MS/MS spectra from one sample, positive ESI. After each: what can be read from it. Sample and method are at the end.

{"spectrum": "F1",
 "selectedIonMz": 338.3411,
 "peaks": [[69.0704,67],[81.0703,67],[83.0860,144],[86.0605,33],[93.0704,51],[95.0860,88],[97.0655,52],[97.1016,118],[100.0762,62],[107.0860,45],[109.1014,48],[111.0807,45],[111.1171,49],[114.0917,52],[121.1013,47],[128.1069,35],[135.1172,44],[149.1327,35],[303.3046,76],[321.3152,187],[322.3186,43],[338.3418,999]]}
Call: Precursor loses NH3 to 321.3152, H2O + NH3 to 303.3046. Fragment formulas: 321.3152 C22H41O+, 97.1016 C7H13+, 95.0860 C7H11+, 83.0860 C6H11+. C22H44NO+; most likely C22H43NO as [M+H]+. No structure assigned. Class: Fatty Acyls. tR 1064 s.

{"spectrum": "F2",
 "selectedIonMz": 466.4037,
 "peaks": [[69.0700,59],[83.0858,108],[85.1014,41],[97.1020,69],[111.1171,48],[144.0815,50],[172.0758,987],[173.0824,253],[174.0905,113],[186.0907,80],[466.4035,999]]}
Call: Candidate ion formulas, none certain: C32H52NO+ (69% of fragment height). Top candidate: [M+H]+ of C32H51NO. Under C32H52NO+: assigned ions: 172.0758 C11H10NO+, 83.0858 C6H11+. tR 1133 s.

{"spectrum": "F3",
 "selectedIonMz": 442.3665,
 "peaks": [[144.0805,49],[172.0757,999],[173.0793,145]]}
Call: Assigned ions: 172.0757 C11H10NO+, 144.0805 C10H10N+. Ion formula probably C29H48NO2+. tR 1140 s.

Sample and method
Organism: Burkholderia cenocepacia
Instrument: impact II
Extract: ethyl acetate
Strain: J2315
Method: positive mode, impact II
Medium: M9 minimal medium
Study: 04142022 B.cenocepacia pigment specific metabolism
